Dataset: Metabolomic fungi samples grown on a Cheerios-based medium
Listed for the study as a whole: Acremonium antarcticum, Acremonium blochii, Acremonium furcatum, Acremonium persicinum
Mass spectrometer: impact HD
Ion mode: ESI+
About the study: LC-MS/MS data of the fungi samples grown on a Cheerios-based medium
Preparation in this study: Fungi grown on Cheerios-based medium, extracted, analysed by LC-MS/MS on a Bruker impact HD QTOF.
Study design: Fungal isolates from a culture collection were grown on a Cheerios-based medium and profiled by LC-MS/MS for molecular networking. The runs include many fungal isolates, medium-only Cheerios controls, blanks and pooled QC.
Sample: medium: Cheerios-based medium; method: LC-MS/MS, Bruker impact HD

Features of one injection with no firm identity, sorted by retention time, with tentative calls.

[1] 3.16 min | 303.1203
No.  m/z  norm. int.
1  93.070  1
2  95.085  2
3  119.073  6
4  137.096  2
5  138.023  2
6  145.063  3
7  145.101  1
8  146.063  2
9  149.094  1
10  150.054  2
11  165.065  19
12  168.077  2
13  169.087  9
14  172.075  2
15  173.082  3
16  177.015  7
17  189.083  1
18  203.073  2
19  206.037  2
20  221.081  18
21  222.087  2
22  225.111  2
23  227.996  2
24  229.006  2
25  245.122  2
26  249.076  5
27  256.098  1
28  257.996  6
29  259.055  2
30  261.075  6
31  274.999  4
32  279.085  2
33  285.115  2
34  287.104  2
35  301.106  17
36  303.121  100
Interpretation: Composition C15H20NaO5+; not identified further. A better scan would help confirm this.

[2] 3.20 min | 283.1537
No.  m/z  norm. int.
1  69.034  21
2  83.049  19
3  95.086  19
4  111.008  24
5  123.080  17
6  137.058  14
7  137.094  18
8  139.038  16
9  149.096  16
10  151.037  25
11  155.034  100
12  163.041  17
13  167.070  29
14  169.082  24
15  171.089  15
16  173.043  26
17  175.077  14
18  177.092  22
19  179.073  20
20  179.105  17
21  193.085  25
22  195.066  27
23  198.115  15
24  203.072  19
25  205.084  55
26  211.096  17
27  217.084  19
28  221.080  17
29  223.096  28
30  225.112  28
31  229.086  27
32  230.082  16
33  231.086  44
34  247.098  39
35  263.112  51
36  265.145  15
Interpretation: Likely formula C15H22O5 ([M+H]+, ion C15H23O5+).

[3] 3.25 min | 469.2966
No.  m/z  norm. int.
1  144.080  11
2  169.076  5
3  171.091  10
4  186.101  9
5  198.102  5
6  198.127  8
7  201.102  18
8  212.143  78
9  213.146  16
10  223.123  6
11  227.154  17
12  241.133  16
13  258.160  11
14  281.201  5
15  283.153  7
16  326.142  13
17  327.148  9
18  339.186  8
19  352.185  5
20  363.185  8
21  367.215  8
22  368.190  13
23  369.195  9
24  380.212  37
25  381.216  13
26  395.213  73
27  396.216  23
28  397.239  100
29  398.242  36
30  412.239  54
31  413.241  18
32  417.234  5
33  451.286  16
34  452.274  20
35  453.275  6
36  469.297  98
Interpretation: Mass differences fit H2O to 451.286. Tentative formulas, best first: C30H37N4O+ (70% of fragment height); C29H42ClN2O+ (73% of fragment height); C18H41N6O8+ (77% of fragment height). The first would be C30H36N4O as [M+H]+. Under C30H37N4O+: fragment formulas: 451.286 C30H35N4+, 412.239 C27H30N3O+, 397.239 C26H29N4+, 395.213 C27H27N2O+, 380.212 C26H26N3+, 369.195 C25H25N2O+, 367.215 C26H27N2+, 339.186 C24H23N2+, 327.148 C22H19N2O+, 283.153 C16H19N4O+, 281.201 C19H25N2+, 258.160 C15H20N3O+, 241.133 C15H17N2O+, 227.154 C15H19N2+, 223.123 C15H15N2+, 212.143 C15H18N+, 201.102 C12H13N2O+, 198.127 C14H16N+, 198.102 C12H12N3+, 186.101 C11H12N3+, 171.091 C11H11N2+, 169.076 C11H9N2+, 144.080 C10H10N+.

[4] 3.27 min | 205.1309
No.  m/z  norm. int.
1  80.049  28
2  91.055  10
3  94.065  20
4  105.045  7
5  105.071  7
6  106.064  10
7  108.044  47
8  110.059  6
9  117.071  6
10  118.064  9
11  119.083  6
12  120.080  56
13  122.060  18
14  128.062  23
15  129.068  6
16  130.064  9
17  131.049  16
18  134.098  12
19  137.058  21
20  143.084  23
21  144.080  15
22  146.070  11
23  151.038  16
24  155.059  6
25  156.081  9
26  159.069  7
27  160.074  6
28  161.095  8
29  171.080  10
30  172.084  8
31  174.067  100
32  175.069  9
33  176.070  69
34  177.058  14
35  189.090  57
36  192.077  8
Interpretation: Composition C10H18N2NaO+; not identified further. Another ion of the same compound would help confirm this. Some main peaks are unassigned, so the spectrum may be mixed.

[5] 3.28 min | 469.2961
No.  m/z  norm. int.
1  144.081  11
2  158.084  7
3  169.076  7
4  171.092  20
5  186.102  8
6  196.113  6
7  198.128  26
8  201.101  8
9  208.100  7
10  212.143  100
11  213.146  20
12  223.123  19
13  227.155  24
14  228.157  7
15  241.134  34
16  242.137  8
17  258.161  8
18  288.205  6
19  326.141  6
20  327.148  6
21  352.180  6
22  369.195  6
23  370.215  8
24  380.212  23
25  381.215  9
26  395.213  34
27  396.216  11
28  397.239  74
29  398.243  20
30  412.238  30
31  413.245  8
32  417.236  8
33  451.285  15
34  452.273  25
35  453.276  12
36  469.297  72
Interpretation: Mass differences fit H2O to 451.285. Tentative formulas, best first: C30H37N4O+ (81% of fragment height). The first would be C30H36N4O as [M+H]+. Under C30H37N4O+: peaks explained: 451.285 C30H35N4+, 412.238 C27H30N3O+, 397.239 C26H29N4+, 395.213 C27H27N2O+, 380.212 C26H26N3+, 370.215 C26H28NO+, 369.195 C25H25N2O+, 352.180 C24H22N3+, 327.148 C22H19N2O+, 288.205 C17H26N3O+, 258.161 C15H20N3O+, 241.134 C15H17N2O+, 227.155 C15H19N2+, 223.123 C15H15N2+, 212.143 C15H18N+, 201.101 C12H13N2O+, 198.128 C14H16N+, 186.102 C11H12N3+, 171.092 C11H11N2+, 169.076 C11H9N2+, 144.081 C10H10N+.

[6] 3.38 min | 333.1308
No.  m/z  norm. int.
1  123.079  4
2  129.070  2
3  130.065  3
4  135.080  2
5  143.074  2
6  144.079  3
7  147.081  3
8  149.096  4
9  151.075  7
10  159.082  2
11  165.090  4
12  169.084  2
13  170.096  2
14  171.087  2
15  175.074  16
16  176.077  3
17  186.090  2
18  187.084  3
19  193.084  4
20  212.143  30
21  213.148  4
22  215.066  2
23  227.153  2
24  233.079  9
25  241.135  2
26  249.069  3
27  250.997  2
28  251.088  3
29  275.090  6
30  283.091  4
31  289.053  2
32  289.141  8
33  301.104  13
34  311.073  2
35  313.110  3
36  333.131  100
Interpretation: Ion formula probably C16H22NaO6+. Estimated probability 0.82.
Annotated peaks: m/z 129.070 C10H9+; m/z 135.080 C9H11O+; m/z 147.081 C10H11O+; m/z 149.096 C10H13O+; m/z 151.075 C9H11O2+; m/z 165.090 C10H13O2+; m/z 169.084 C7H14NaO3+; m/z 175.074 C11H11O2+; m/z 193.084 C11H13O3+; m/z 215.066 C11H12NaO3+; m/z 233.079 C13H13O4+; m/z 251.088 C11H16NaO5+ loss of C5H6O; m/z 289.141 C15H22NaO4+ loss of CO2; m/z 301.104 C15H18NaO5+ loss of CH4O; m/z 333.131 C16H22NaO6+ (precursor)

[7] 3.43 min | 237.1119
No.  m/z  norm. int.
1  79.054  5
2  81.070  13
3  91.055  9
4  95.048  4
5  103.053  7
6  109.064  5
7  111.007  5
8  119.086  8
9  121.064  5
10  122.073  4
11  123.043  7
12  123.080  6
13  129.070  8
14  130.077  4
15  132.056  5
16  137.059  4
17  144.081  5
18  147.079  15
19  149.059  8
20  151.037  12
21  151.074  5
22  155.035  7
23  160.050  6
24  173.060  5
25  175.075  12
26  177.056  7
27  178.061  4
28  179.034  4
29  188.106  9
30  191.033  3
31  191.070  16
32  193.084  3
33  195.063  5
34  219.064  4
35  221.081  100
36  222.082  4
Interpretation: Likely formula C13H16O4 ([M+H]+, ion C13H17O4+). Estimated probability 0.84.
Annotated peaks: m/z 79.054 C6H7+; m/z 81.070 C6H9+; m/z 91.055 C7H7+; m/z 95.048 C6H7O+; m/z 103.053 C8H7+; m/z 109.064 C7H9O+; m/z 111.007 C5H3O3+; m/z 119.086 C9H11+; m/z 121.064 C8H9O+; m/z 123.080 C8H11O+; m/z 129.070 C10H9+; m/z 147.079 C10H11O+ loss of C3H6O3; m/z 149.059 C9H9O2+ loss of C4H8O2; m/z 151.074 C9H11O2+ loss of C4H6O2; m/z 173.060 C11H9O2+ loss of C2H8O2; m/z 175.075 C11H11O2+ loss of C2H6O2; m/z 191.070 C11H11O3+ loss of C2H6O; m/z 221.081 C12H13O4+ loss of CH4

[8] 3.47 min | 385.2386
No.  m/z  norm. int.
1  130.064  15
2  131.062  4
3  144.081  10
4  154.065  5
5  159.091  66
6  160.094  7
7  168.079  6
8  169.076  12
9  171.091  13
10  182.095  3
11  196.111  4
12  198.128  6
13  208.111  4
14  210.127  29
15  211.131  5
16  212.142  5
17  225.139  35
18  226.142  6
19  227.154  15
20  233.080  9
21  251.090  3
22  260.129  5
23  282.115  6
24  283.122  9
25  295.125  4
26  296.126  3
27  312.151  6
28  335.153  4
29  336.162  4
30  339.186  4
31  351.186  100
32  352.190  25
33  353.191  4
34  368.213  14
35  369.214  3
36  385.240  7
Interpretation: Likely formula C25H28N4 ([M+H]+, ion C25H29N4+). Estimated probability 0.77.
Annotated peaks: m/z 130.064 C9H8N+; m/z 144.081 C10H10N+; m/z 154.065 C11H8N+; m/z 159.091 C10H11N2+; m/z 168.079 C12H10N+; m/z 169.076 C11H9N2+; m/z 171.091 C11H11N2+; m/z 196.111 C14H14N+; m/z 198.128 C14H16N+; m/z 210.127 C15H16N+; m/z 212.142 C15H18N+; m/z 225.139 C15H17N2+; m/z 227.154 C15H19N2+; m/z 283.122 C20H15N2+; m/z 339.186 C24H23N2+ loss of CH6N2; m/z 368.213 C25H26N3+ loss of NH3; m/z 385.240 C25H29N4+ (precursor)

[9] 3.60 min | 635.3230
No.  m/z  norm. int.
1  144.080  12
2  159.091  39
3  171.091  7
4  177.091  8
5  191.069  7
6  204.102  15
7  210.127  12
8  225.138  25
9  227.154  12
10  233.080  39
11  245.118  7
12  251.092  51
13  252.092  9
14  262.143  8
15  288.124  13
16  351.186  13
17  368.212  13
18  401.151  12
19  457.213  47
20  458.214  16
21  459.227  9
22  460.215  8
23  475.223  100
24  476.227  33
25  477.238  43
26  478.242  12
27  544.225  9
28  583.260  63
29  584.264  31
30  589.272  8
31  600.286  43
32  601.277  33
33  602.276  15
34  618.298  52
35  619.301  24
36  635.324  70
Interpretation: Mass differences fit NH3 to 618.298, H2O + NH3 to 600.286. By mass alone: 171.091 C11H11N2+, 159.091 C10H11N2+, 144.080 C10H10N+. Tentative formulas, best first: C38H43N4O5+ (90% of fragment height).

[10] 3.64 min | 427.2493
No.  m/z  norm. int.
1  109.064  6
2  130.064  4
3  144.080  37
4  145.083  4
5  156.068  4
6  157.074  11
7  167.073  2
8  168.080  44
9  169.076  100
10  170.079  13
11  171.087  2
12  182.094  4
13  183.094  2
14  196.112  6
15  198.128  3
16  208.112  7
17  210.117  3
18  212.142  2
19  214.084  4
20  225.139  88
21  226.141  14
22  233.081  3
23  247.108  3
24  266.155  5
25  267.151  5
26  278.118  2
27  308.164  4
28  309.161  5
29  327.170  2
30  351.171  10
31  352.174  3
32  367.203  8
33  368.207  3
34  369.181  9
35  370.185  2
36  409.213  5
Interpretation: Ion formula probably C27H31N4O+. Estimated probability 0.51.
Annotated peaks: m/z 109.064 C7H9O+; m/z 130.064 C9H8N+; m/z 144.080 C10H10N+; m/z 168.080 C12H10N+; m/z 169.076 C11H9N2+; m/z 196.112 C14H14N+; m/z 208.112 C15H14N+; m/z 225.139 C15H17N2+; m/z 309.161 C24H21+

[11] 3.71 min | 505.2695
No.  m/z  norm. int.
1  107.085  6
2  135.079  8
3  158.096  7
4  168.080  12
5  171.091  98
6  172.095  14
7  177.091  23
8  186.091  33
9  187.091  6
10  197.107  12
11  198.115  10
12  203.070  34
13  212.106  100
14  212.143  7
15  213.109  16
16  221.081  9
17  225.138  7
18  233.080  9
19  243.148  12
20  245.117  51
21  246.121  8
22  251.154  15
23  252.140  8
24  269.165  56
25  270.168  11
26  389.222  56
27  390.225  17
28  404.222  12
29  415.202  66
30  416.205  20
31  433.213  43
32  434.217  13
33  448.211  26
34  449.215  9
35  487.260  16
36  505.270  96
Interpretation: Mass differences fit H2O to 487.260. By mass alone: 171.091 C11H11N2+, 158.096 C11H12N+, 107.085 C8H11+. Tentative formulas, best first: C22H41N4O7S+ (100% of fragment height).

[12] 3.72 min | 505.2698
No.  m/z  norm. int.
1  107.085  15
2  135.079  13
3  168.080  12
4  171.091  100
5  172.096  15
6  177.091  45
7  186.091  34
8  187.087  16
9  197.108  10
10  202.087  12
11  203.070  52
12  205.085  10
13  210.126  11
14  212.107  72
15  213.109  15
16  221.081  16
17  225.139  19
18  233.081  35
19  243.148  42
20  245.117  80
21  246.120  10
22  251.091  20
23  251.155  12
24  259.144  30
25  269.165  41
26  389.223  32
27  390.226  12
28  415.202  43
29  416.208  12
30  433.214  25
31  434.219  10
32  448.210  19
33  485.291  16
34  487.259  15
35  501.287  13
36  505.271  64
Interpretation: Mass differences fit H2O to 487.259. By mass alone: 171.091 C11H11N2+, 107.085 C8H11+. Tentative formulas, best first: C30H37N2O5+ (92% of fragment height).

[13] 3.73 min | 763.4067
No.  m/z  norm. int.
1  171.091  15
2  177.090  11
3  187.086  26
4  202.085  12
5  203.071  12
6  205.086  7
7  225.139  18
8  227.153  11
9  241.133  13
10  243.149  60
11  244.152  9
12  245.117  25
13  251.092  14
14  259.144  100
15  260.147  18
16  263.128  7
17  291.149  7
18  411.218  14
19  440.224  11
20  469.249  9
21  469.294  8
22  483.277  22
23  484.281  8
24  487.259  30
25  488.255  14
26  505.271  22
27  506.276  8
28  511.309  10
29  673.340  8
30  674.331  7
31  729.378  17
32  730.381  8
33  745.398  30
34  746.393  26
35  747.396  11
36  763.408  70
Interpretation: Mass differences fit H2O to 745.398. By mass alone: 171.091 C11H11N2+.

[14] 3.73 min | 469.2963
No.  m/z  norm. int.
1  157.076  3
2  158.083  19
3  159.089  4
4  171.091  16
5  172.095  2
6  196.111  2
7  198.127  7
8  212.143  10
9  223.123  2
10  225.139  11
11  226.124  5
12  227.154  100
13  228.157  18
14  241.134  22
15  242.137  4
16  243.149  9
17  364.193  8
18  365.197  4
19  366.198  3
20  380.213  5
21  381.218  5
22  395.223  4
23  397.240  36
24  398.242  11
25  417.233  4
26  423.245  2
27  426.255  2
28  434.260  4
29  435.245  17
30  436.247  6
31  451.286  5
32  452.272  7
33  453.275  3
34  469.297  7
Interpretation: Likely formula C30H36N4O ([M+H]+, ion C30H37N4O+). Estimated probability 0.77.
Annotated peaks: m/z 158.083 C10H10N2+•; m/z 171.091 C11H11N2+; m/z 198.127 C14H16N+; m/z 212.143 C15H18N+; m/z 225.139 C15H17N2+; m/z 227.154 C15H19N2+; m/z 241.134 C15H17N2O+; m/z 243.149 C15H19N2O+; m/z 434.260 C30H32N3+ loss of H2O + NH3; m/z 451.286 C30H35N4+ loss of H2O; m/z 469.297 C30H37N4O+ (precursor)

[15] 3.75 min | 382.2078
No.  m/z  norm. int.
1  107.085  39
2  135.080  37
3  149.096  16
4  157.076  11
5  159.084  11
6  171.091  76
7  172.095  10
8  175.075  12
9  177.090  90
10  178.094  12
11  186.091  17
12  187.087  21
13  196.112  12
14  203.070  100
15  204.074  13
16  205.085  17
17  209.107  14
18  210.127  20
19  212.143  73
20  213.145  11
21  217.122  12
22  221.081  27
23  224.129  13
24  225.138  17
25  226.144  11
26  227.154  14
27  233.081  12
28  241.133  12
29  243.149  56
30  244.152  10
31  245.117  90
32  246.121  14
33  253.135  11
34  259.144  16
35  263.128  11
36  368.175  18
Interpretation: By mass alone: 171.091 C11H11N2+, 157.076 C10H9N2+, 107.085 C8H11+. Tentative formulas, best first: C17H28N5O5+ (96% of fragment height).

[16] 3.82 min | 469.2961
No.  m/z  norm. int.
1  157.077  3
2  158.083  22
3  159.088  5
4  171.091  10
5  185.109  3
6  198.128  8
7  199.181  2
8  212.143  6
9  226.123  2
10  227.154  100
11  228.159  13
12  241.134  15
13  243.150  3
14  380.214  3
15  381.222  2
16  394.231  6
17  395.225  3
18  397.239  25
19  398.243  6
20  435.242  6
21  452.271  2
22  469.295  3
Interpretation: Likely formula C30H36N4O ([M+H]+, ion C30H37N4O+). Estimated probability 0.78.
Annotated peaks: m/z 158.083 C10H10N2+•; m/z 171.091 C11H11N2+; m/z 198.128 C14H16N+; m/z 212.143 C15H18N+; m/z 227.154 C15H19N2+; m/z 469.295 C30H37N4O+ (precursor)
